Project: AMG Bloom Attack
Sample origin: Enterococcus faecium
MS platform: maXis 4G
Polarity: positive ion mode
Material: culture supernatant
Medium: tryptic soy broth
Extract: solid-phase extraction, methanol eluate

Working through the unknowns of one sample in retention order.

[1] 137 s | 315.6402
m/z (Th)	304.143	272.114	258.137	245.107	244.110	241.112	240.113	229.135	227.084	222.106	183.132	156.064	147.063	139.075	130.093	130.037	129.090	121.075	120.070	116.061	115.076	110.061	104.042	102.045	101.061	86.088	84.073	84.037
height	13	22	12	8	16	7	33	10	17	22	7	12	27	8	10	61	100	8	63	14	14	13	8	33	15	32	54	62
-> Unassigned.

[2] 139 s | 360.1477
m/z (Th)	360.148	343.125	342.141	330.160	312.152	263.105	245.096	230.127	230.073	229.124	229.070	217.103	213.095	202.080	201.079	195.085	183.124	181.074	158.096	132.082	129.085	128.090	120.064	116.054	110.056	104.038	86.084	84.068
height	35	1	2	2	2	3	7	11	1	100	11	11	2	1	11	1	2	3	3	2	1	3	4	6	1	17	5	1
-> No annotation.

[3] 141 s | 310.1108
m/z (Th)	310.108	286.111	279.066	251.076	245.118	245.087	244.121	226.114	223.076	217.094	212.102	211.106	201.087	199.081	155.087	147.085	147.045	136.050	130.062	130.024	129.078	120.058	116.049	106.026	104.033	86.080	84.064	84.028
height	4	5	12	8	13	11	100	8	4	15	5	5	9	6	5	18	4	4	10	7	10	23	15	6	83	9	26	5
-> Low-mass fragments fit 116.049 C8H6N+, 104.033 C3H6NO3+.
